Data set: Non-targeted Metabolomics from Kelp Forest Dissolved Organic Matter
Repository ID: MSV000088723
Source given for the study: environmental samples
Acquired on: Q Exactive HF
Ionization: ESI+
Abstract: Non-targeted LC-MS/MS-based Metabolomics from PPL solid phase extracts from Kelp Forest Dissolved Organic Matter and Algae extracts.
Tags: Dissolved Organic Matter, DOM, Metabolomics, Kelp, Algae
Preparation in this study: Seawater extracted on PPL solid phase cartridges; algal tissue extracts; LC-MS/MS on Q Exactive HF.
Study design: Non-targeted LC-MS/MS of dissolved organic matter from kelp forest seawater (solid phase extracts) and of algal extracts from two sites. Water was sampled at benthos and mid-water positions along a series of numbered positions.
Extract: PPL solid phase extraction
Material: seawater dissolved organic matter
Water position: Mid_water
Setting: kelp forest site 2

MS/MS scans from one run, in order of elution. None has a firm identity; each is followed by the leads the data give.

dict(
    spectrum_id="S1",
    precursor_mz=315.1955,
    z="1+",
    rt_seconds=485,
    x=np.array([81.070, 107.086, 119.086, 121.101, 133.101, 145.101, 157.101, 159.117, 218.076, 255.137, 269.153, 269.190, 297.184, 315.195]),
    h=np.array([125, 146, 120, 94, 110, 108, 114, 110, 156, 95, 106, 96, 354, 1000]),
    assignment=["C6H9+", "C8H11+", "C9H11+ (loss of C11H16O3)", "C9H13+ (loss of C11H14O3)", "C10H13+ (loss of C10H14O3)", "C11H13+ (loss of C9H14O3)", "C12H13+ (loss of C8H14O3)", "C12H15+ (loss of C8H12O3)", "", "", "", "", "", "precursor"]
)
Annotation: The ion is C20H27O3+.

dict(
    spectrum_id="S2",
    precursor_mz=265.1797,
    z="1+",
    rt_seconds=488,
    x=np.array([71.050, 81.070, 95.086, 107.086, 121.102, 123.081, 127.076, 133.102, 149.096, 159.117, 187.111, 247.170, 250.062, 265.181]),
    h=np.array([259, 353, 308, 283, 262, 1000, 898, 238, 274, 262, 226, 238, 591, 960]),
    assignment=["C4H7O+ (loss of C12H18O2)", "C6H9+ (loss of C10H16O3)", "C7H11+ (loss of C9H14O3)", "C8H11+ (loss of C8H14O3)", "C9H13+ (loss of C7H12O3)", "C8H11O+ (loss of C8H14O2)", "C7H11O2+ (loss of C9H14O)", "C10H13+ (loss of C6H12O3)", "C10H13O+ (loss of C6H12O2)", "C12H15+ (loss of C4H10O3)", "C13H15O+ (loss of C3H10O2)", "C16H23O2+ (loss of H2O)", "", "precursor"]
)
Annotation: Likely formula C16H24O3 ([M+H]+, ion C16H25O3+).

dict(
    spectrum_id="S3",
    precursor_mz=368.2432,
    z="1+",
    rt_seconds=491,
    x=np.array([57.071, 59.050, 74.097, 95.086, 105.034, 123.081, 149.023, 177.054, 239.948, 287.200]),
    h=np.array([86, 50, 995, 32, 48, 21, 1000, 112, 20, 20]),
    assignment=["C4H9+", "C3H7O+", "", "", "C7H5O+", "", "C8H5O3+", "C10H9O3+ (loss of C10H25NO2)", "", ""]
)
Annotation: Ion formula probably C20H34NO5+.

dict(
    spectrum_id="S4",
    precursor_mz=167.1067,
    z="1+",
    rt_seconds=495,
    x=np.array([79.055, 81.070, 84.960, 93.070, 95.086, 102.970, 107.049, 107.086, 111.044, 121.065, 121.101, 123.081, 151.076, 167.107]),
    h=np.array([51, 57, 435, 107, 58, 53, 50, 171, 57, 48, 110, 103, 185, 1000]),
    assignment=["C6H7+ (loss of C4H8O2)", "C6H9+ (loss of C4H6O2)", "", "C7H9+ (loss of C3H6O2)", "C7H11+ (loss of C3H4O2)", "", "C7H7O+ (loss of C3H8O)", "C8H11+ (loss of C2H4O2)", "C6H7O2+ (loss of C4H8)", "C8H9O+ (loss of C2H6O)", "C9H13+ (loss of CH2O2)", "C8H11O+ (loss of C2H4O)", "C9H11O2+ (loss of CH4)", "precursor"]
)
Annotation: The ion is C10H15O2+.

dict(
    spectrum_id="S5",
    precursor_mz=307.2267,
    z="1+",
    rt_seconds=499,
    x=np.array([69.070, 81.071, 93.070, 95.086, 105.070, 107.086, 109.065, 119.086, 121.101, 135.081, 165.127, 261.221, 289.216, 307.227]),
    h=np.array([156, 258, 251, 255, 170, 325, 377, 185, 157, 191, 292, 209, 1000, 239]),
    assignment=["C5H9+", "C6H9+", "C7H9+", "C7H11+", "C8H9+", "C8H11+", "C7H9O+ (loss of C12H22O2)", "C9H11+ (loss of C10H20O3)", "C9H13+ (loss of C10H18O3)", "C9H11O+ (loss of C10H20O2)", "C11H17O+ (loss of C8H14O2)", "C18H29O+ (loss of CH2O2)", "", "precursor"]
)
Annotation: The ion is C19H31O3+.
Possible structures for C19H30O3 [M+H]+ (probability): 9-(3-methyl-5-pentylfuran-2-yl)non-8-enoic acid, CCCCCc1cc(C)c(C=CCCCCCCC(=O)O)o1 0.17 | other 0.83

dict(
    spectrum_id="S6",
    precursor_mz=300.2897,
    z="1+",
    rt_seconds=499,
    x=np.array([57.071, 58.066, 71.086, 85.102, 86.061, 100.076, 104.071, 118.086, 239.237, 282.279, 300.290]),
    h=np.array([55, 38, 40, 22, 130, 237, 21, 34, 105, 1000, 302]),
    assignment=["C4H9+", "", "", "", "C4H8NO+", "C5H10NO+", "", "", "C16H31O+ (loss of C2H7NO)", "C18H36NO+ (loss of H2O)", "precursor"]
)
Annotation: A weak lead: SPB 18:1;O2, C18H37NO2, [M+H]+.

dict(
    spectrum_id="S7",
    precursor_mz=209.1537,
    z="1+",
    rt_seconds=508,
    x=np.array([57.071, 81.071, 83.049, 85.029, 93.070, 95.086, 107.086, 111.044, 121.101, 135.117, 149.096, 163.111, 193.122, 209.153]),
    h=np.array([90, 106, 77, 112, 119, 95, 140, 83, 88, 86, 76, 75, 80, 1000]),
    assignment=["C4H9+ (loss of C9H12O2)", "C6H9+ (loss of C7H12O2)", "C5H7O+ (loss of C8H14O)", "C4H5O2+ (loss of C9H16)", "C7H9+ (loss of C6H12O2)", "C7H11+ (loss of C6H10O2)", "C8H11+ (loss of C5H10O2)", "C6H7O2+ (loss of C7H14)", "C9H13+ (loss of C4H8O2)", "C10H15+ (loss of C3H6O2)", "C10H13O+ (loss of C3H8O)", "C11H15O+ (loss of C2H6O)", "C12H17O2+ (loss of CH4)", "precursor"]
)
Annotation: The ion is C13H21O2+. A better scan would help confirm this.

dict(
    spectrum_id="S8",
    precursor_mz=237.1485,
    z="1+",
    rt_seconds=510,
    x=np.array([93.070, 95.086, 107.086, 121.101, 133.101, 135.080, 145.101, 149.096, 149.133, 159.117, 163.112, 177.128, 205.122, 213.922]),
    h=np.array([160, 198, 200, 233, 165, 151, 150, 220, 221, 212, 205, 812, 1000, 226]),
    assignment=["C7H9+ (loss of C7H12O3)", "C7H11+ (loss of C7H10O3)", "C8H11+ (loss of C6H10O3)", "C9H13+ (loss of C5H8O3)", "C10H13+ (loss of C4H8O3)", "C9H11O+ (loss of C5H10O2)", "C11H13+ (loss of C3H8O3)", "C10H13O+ (loss of C4H8O2)", "C11H17+ (loss of C3H4O3)", "C12H15+ (loss of C2H6O3)", "C11H15O+ (loss of C3H6O2)", "C12H17O+ (loss of C2H4O2)", "C13H17O2+ (loss of CH4O)", ""]
)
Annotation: Likely formula C14H20O3 ([M+H]+, ion C14H21O3+).

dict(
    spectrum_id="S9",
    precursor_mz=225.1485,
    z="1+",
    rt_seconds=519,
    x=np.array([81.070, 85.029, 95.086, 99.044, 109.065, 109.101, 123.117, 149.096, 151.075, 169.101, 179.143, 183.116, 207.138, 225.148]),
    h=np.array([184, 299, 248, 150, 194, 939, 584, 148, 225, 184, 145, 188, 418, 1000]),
    assignment=["C6H9+ (loss of C7H12O3)", "C4H5O2+ (loss of C9H16O)", "C7H11+ (loss of C6H10O3)", "C5H7O2+ (loss of C8H14O)", "C7H9O+ (loss of C6H12O2)", "C8H13+ (loss of C5H8O3)", "C9H15+ (loss of C4H6O3)", "C10H13O+ (loss of C3H8O2)", "C9H11O2+ (loss of C4H10O)", "", "C12H19O+ (loss of CH2O2)", "", "", "precursor"]
)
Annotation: Likely formula C13H20O3 ([M+H]+, ion C13H21O3+).

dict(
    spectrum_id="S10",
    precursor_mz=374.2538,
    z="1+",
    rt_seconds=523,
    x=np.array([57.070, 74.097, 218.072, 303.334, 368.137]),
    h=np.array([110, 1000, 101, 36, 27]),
    assignment=["C4H9+", "C4H12N+", "", "", ""]
)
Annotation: Ion formula probably C19H36NO6+.

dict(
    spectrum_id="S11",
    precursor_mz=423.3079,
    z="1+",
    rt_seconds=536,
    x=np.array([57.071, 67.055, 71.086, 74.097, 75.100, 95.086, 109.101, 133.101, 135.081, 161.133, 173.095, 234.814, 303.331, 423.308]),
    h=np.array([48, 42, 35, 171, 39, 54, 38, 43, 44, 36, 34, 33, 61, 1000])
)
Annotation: Small ions: 161.133 C12H17+, 135.081 C9H11O+, 109.101 C8H13+, 95.086 C7H11+, 74.097 C4H12N+, 71.086 C5H11+, 67.055 C5H7+.

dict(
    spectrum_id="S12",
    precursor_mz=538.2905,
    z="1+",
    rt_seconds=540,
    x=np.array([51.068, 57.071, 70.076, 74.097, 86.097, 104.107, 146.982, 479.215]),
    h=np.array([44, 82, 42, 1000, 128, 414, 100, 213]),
    assignment=["", "C4H9+", "", "C4H12N+", "C5H12N+", "C5H14NO+", "C2H5NaO4P+", ""]
)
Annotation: A weak lead: LPC 18:4, C26H46NO7P, [M+Na]+. Another ion of the same compound would help confirm this.

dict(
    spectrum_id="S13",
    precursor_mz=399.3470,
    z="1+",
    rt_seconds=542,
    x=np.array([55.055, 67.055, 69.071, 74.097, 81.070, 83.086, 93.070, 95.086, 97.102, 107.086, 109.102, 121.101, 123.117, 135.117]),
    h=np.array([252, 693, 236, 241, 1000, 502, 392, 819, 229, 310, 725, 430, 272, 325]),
    assignment=["C4H7+", "C5H7+", "C5H9+", "", "C6H9+", "C6H11+", "C7H9+", "C7H11+", "C7H13+", "C8H11+", "C8H13+", "C9H13+", "C9H15+", "C10H15+"]
)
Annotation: Likely formula C24H46O4 ([M+H]+, ion C24H47O4+).
Possible structures for C24H46O4 [M+H]+ (probability): Dilauroyl peroxide, CCCCCCCCCCCC(=O)OOC(=O)CCCCCCCCCCC 0.07 | CCCCCCCCCCCCCCCCC(C)(O)CC1(C)OC(=O)CC1O 0.04 | other 0.89

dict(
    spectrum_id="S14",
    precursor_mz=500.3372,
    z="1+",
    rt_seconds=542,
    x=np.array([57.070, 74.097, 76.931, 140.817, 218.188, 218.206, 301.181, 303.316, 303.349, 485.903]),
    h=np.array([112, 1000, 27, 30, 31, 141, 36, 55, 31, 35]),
    assignment=["C4H9+", "C4H12N+", "", "", "", "", "", "", "", ""]
)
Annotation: Ion formula probably C30H46NO5+.

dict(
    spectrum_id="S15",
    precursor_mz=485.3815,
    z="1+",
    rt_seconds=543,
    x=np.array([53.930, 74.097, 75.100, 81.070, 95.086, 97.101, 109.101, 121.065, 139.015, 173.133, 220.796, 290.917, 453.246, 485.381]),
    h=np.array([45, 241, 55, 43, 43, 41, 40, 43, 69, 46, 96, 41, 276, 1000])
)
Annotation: Small ions: 173.133 C13H17+, 121.065 C8H9O+, 109.101 C8H13+, 97.101 C7H13+, 95.086 C7H11+, 81.070 C6H9+, 74.097 C4H12N+.

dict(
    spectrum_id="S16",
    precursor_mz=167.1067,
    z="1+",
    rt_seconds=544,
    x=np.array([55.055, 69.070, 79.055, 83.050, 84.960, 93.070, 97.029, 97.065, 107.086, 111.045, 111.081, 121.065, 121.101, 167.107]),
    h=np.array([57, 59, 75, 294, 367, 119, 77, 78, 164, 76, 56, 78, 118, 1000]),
    assignment=["C4H7+ (loss of C6H8O2)", "C5H9+ (loss of C5H6O2)", "C6H7+ (loss of C4H8O2)", "C5H7O+ (loss of C5H8O)", "", "C7H9+ (loss of C3H6O2)", "C5H5O2+ (loss of C5H10)", "C6H9O+ (loss of C4H6O)", "C8H11+ (loss of C2H4O2)", "C6H7O2+ (loss of C4H8)", "C7H11O+ (loss of C3H4O)", "C8H9O+ (loss of C2H6O)", "C9H13+ (loss of CH2O2)", "precursor"]
)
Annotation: The ion is C10H15O2+.

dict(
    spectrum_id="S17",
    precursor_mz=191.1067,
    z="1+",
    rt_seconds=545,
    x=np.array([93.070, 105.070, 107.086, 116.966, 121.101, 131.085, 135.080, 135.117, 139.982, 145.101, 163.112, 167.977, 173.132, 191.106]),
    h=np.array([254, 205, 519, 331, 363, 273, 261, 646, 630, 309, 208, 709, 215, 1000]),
    assignment=["C7H9+ (loss of C5H6O2)", "C8H9+ (loss of C4H6O2)", "C8H11+ (loss of C4H4O2)", "", "C9H13+ (loss of C3H2O2)", "C10H11+ (loss of C2H4O2)", "C9H11O+ (loss of C3H4O)", "C10H15+ (loss of C2O2)", "", "C11H13+ (loss of CH2O2)", "C11H15O+ (loss of CO)", "", "", "precursor"]
)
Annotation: The ion is C12H15O2+.

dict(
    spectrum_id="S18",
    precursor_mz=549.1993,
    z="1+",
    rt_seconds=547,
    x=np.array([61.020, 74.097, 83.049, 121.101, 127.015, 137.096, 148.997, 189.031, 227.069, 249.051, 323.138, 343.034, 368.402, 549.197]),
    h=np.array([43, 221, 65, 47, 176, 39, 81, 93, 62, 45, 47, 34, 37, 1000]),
    assignment=["", "", "C5H7O+", "C9H13+", "", "C9H13O+", "C2H7NaO4P+", "", "", "C7H15NaO6P+", "", "", "", "precursor"]
)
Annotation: Likely formula C22H40O10P2 ([M+Na]+, ion C22H40NaO10P2+). Another ion of the same compound would help confirm this.

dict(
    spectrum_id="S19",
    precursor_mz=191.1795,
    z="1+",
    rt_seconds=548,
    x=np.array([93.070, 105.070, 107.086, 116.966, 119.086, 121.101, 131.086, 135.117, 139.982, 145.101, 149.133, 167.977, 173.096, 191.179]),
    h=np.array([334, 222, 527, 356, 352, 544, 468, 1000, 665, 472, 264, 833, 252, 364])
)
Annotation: The ion is C14H23+.

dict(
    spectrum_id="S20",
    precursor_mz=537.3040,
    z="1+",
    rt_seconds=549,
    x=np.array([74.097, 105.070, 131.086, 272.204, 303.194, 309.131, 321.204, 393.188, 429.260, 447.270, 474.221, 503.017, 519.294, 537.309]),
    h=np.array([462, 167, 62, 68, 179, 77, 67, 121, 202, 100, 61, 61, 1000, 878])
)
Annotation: Precursor loses H2O to 519.294. Small ions: 131.086 C10H11+, 105.070 C8H9+, 74.097 C4H12N+.

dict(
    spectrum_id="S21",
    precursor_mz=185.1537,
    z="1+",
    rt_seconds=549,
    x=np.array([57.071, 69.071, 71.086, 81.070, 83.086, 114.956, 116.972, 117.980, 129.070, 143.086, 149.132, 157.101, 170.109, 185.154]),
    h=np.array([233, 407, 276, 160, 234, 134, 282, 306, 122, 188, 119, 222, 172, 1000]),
    assignment=["C4H9+ (loss of C7H12O2)", "C5H9+ (loss of C6H12O2)", "C5H11+ (loss of C6H10O2)", "C6H9+ (loss of C5H12O2)", "C6H11+ (loss of C5H10O2)", "", "", "", "", "", "C11H17+ (loss of 2 H2O)", "", "", "precursor"]
)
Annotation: Likely formula C11H20O2 ([M+H]+, ion C11H21O2+).

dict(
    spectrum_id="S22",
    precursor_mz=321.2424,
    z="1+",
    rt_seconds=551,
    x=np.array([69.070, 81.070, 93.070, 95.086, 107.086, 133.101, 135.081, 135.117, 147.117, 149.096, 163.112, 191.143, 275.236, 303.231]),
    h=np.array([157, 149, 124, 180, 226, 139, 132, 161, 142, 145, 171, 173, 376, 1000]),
    assignment=["C5H9+", "C6H9+", "C7H9+", "C7H11+", "C8H11+", "C10H13+ (loss of C10H20O3)", "C9H11O+ (loss of C11H22O2)", "C10H15+ (loss of C10H18O3)", "C11H15+ (loss of C9H18O3)", "C10H13O+ (loss of C10H20O2)", "C11H15O+ (loss of C9H18O2)", "C13H19O+ (loss of C7H14O2)", "", ""]
)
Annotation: The ion is C20H33O3+.

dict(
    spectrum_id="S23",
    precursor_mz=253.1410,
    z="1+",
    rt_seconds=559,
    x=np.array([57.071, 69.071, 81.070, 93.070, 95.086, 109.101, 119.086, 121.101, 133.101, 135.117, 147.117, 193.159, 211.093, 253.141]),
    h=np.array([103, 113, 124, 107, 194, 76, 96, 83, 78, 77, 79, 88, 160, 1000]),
    assignment=["C4H9+ (loss of C8H13NaO4)", "C5H9+ (loss of C7H13NaO4)", "C6H9+ (loss of C6H13NaO4)", "C7H9+ (loss of C5H13NaO4)", "C7H11+ (loss of C5H11NaO4)", "C8H13+ (loss of C4H9NaO4)", "C9H11+ (loss of C3H11NaO4)", "C9H13+ (loss of C3H9NaO4)", "C10H13+ (loss of C2H9NaO4)", "C10H15+ (loss of C2H7NaO4)", "C11H15+ (loss of CH7NaO4)", "", "", "precursor"]
)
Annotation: Ion formula probably C12H22NaO4+. Another ion of the same compound would help confirm this.

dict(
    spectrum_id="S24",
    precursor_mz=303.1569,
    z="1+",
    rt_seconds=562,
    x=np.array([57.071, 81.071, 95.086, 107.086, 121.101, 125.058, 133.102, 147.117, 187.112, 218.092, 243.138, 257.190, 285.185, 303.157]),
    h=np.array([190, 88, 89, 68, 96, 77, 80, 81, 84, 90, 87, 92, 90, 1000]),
    assignment=["C4H9+", "C6H9+", "C7H11+", "C8H11+ (loss of C8H13NaO4)", "C9H13+ (loss of C7H11NaO4)", "C5H10NaO2+ (loss of C11H14O2)", "C10H13+ (loss of C6H11NaO4)", "C11H15+ (loss of C5H9NaO4)", "C13H15O+ (loss of C3H9NaO3)", "C11H15NaO3+•", "C16H19O2+ (loss of H5NaO2)", "", "", "precursor"]
)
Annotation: Likely formula C16H24O4 ([M+Na]+, ion C16H24NaO4+).

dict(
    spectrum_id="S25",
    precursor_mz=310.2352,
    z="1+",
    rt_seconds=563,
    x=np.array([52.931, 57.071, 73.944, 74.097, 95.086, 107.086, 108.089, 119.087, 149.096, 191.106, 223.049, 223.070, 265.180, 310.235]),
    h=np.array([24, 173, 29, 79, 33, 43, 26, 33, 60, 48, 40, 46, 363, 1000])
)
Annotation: Ion formula probably C16H33NNaO3+. Another ion of the same compound would help confirm this.

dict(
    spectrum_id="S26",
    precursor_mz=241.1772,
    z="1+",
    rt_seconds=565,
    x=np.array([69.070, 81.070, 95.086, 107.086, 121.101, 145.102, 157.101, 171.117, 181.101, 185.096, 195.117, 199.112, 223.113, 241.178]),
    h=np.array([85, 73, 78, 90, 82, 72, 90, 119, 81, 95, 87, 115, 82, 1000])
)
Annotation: Ion formula probably C12H26NaO3+. Another ion of the same compound would help confirm this.

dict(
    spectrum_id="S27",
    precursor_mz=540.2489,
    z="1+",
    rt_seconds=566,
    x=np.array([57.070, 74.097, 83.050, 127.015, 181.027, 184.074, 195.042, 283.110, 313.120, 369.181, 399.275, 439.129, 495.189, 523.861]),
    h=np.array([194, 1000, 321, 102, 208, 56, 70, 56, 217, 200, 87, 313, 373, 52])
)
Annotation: Small ions: 83.050 C5H7O+, 74.097 C4H12N+, 57.070 C4H9+.

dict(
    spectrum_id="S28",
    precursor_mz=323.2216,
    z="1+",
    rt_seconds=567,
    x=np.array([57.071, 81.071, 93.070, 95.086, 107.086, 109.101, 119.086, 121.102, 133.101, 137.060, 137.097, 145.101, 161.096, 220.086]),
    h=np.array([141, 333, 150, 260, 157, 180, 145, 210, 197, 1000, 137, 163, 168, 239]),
    assignment=["C4H9+", "C6H9+", "C7H9+", "C7H11+", "C8H11+", "C8H13+", "C9H11+", "C9H13+", "C10H13+ (loss of C9H18O4)", "C8H9O2+ (loss of C11H22O2)", "C9H13O+ (loss of C10H18O3)", "C11H13+ (loss of C8H18O4)", "C11H13O+ (loss of C8H18O3)", ""]
)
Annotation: Likely formula C19H30O4 ([M+H]+, ion C19H31O4+).
Possible structures for C19H30O4 [M+H]+ (probability): 8-Gingerol, CCCCCCCC(O)CC(=O)CCc1ccc(O)c(OC)c1 0.39 | other 0.61

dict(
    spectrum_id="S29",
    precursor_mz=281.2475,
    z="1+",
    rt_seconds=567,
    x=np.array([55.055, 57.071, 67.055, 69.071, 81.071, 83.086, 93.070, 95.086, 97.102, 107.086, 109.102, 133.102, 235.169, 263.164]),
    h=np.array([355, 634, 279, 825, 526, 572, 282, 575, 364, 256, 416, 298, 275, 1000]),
    assignment=["C4H7+", "C4H9+", "C5H7+", "C5H9+", "C6H9+", "C6H11+ (loss of C12H22O2)", "C7H9+ (loss of C11H24O2)", "C7H11+ (loss of C11H22O2)", "C7H13+ (loss of C11H20O2)", "C8H11+ (loss of C10H22O2)", "C8H13+ (loss of C10H20O2)", "C10H13+ (loss of C8H20O2)", "", ""]
)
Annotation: The ion is C18H33O2+.
